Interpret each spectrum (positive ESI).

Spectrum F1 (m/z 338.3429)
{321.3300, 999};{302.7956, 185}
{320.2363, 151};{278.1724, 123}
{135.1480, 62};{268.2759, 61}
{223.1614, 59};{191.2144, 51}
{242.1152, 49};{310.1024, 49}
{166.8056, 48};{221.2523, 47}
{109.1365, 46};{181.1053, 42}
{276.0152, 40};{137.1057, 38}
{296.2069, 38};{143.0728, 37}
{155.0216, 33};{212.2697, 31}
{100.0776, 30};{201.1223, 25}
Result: Best ion formula, uncertain: C22H44NO+. A better scan would help confirm this. Much of the strong signal is not assigned to this ion. tR 11.3 min.

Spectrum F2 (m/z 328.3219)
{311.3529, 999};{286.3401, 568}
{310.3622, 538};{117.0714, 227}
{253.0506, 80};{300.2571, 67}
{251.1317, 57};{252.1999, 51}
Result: The ion is C20H42NO2+. Much of the strong signal is not assigned to this ion. tR 11.1 min.

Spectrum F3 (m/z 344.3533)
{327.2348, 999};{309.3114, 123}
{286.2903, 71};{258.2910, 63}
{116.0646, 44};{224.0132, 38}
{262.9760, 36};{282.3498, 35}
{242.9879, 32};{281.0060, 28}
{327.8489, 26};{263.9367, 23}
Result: Best ion formula, uncertain: C21H46NO2+. A better scan would help confirm this. Much of the strong signal is not assigned to this ion. tR 11.3 min.

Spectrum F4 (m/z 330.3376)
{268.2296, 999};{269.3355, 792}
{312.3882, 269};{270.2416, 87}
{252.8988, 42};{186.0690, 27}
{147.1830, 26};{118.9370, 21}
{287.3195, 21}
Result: Best ion formula, uncertain: C20H44NO2+. Much of the strong signal is not assigned to this ion. tR 11.3 min.

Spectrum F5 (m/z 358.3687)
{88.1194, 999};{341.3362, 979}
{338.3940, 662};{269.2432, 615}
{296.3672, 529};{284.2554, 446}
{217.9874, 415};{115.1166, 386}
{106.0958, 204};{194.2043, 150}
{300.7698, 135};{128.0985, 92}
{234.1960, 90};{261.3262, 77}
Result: Best ion formula, uncertain: C22H48NO2+. tR 11.4 min.

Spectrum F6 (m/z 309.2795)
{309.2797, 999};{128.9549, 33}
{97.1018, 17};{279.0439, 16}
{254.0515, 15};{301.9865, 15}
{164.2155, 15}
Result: Ion C20H37O2+, likely [M+H]+ of C20H36O2; structure open. tR 11.3 min.

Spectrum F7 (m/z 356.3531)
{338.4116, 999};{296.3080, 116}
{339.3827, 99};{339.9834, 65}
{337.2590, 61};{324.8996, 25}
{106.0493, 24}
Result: The ion is C22H46NO2+. Much of the strong signal is not assigned to this ion. tR 11.0 min.

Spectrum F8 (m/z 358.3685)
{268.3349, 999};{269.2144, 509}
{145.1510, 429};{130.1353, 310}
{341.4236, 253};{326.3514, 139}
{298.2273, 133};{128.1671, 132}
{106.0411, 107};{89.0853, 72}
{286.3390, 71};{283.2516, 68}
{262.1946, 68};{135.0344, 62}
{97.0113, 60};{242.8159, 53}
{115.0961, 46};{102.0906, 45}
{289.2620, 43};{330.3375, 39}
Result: Best ion formula, uncertain: C22H48NO2+. tR 11.2 min.

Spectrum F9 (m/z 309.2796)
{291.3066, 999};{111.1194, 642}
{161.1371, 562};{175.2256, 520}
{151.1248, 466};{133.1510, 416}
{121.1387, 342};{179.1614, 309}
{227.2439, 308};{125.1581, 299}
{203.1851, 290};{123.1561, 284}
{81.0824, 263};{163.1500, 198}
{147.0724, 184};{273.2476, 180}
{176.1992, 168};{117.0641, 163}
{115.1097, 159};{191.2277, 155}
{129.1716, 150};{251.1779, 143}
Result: Best ion formula, uncertain: C20H37O2+. Much of the strong signal is not assigned to this ion. tR 11.1 min.

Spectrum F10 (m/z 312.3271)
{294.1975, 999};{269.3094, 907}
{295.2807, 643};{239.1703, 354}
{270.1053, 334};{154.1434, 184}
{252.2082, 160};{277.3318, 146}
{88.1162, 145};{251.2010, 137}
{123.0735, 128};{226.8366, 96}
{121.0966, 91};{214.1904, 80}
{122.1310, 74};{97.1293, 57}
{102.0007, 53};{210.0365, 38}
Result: The ion is C20H42NO+. A better scan would help confirm this. Much of the strong signal is not assigned to this ion. tR 11.0 min.

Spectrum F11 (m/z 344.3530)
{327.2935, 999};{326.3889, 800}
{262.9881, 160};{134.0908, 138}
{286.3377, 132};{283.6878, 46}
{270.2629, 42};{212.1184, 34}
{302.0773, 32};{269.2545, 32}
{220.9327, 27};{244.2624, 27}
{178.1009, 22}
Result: Best ion formula, uncertain: C21H46NO2+. A better scan would help confirm this. Much of the strong signal is not assigned to this ion. tR 11.1 min.

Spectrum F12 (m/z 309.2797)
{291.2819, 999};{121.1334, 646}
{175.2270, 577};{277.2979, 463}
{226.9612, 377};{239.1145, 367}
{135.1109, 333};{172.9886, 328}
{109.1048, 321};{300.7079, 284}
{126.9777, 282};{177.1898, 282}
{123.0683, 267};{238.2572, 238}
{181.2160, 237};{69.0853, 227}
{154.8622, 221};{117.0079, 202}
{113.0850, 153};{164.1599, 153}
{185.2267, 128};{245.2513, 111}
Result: Best ion formula, uncertain: C20H37O2+. Much of the strong signal is not assigned to this ion. tR 10.9 min.

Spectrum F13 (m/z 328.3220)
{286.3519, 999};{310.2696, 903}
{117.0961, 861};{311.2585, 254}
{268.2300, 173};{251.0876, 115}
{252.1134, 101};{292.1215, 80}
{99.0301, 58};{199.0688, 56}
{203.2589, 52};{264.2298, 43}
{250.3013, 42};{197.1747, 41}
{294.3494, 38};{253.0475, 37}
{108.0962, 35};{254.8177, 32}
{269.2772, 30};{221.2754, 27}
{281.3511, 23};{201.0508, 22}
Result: Best ion formula, uncertain: C20H42NO2+. Much of the strong signal is not assigned to this ion. tR 11.3 min.

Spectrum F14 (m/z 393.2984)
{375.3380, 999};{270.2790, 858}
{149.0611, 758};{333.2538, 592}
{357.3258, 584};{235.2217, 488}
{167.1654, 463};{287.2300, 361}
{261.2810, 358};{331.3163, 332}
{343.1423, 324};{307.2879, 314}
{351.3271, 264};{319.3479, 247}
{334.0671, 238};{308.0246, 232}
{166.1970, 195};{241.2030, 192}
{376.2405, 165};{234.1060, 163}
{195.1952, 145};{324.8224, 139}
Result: The ion is C22H42NaO4+. This ion alone may not settle the call. Much of the strong signal is not assigned to this ion. tR 11.1 min.

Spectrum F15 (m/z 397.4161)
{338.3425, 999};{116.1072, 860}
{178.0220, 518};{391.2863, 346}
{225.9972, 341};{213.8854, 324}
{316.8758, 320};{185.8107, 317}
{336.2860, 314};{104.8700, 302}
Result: Best ion formula, uncertain: C25H53N2O+. tR 11.4 min.

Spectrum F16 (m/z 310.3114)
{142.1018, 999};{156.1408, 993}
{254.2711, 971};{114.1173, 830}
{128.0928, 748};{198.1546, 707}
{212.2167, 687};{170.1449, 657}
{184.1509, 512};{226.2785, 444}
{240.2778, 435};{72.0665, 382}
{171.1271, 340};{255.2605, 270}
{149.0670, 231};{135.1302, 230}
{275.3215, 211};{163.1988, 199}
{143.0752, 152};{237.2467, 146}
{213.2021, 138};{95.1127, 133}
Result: Best ion formula, uncertain: C20H40NO+. A better scan would help confirm this. Much of the strong signal is not assigned to this ion. tR 11.4 min.

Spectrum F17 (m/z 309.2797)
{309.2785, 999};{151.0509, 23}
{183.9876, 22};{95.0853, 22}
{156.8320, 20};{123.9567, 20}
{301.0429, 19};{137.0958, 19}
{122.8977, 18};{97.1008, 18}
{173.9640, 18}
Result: Ion C20H37O2+, likely [M+H]+ of C20H36O2; structure open. tR 10.9 min.

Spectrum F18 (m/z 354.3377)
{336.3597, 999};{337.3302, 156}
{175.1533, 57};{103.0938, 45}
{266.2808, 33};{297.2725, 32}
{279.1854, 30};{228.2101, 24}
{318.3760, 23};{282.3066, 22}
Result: Best ion formula, uncertain: C22H44NO2+. A better scan would help confirm this. Much of the strong signal is not assigned to this ion. tR 11.2 min.

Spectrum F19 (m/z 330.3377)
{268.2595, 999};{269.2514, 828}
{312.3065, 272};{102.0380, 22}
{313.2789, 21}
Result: Best ion formula, uncertain: C20H44NO2+. A better scan would help confirm this. Much of the strong signal is not assigned to this ion. tR 11.0 min.

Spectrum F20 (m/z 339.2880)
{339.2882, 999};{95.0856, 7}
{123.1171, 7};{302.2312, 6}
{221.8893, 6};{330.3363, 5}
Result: Best ion formula, uncertain: C19H40NaO3+. This ion alone may not settle the call. tR 11.2 min.

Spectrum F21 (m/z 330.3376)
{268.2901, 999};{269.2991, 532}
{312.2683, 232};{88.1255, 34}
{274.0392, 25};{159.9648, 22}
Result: Best ion formula, uncertain: C20H44NO2+. Much of the strong signal is not assigned to this ion. tR 11.2 min.

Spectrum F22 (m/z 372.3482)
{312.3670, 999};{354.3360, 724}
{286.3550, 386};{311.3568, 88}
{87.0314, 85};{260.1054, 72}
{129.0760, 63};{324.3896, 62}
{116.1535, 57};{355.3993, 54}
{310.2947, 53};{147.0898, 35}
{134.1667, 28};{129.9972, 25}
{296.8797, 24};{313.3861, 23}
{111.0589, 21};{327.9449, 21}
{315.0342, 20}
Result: Best ion formula, uncertain: C22H46NO3+. Much of the strong signal is not assigned to this ion. tR 11.5 min.

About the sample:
Organism or sample type: Homo sapiens
Instrument: LTQ Orbitrap Velos
Sample: material: cells; time: 48 h; treatment: viral protein M plasmid; strain: HEK293T
Study: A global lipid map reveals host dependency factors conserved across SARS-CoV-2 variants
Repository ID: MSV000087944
